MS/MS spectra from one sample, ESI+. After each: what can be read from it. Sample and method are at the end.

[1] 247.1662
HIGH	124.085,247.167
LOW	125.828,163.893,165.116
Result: The ion is C12H19N6+. A better scan would help confirm this. Elutes at 8.2 min.

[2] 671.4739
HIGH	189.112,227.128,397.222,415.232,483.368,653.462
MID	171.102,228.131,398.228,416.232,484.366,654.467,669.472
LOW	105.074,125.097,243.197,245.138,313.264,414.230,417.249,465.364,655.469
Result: Tentative composition C37H67O10+. Elutes at 8.2 min.
Peaks: 171.102 = C9H15O3+; 189.112 = C9H17O4+; 227.128 = C12H19O4+; 245.138 = C12H21O5+; 397.222 = C21H33O7+; 415.232 = C21H35O8+; 417.249 = C21H37O8+; 483.368 = C28H51O6+ (loss of C9H16O4); 653.462 = C37H65O9+ (loss of H2O)

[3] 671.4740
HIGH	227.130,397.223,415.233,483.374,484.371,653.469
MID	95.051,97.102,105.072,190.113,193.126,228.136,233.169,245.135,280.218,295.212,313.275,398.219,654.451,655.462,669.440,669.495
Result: The ion is C37H67O10+. A better scan would help confirm this. Elutes at 8.2 min.

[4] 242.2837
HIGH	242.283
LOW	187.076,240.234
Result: Tentative composition C16H36N+. A better scan would help confirm this. Elutes at 8.2 min.

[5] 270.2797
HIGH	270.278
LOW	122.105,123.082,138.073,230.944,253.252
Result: The ion is C17H36NO+. Elutes at 8.2 min.

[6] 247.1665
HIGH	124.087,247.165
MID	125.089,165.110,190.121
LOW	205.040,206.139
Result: Tentative composition C12H19N6+. Elutes at 8.3 min.
Peaks: 124.087 = C6H10N3+ (loss of C6H9N3); 206.139 = C10H16N5+ (loss of C2H3N); 247.165 = C12H19N6+ precursor

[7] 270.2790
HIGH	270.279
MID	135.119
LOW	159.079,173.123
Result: Tentative composition C17H36NO+. Elutes at 8.3 min.

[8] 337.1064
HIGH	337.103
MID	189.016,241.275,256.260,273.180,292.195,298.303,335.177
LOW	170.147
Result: Tentative composition C18H18NaO5+. A better scan would help confirm this. Elutes at 8.3 min.

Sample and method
Acquired on: maXis
Sample: run type: blank
Dataset: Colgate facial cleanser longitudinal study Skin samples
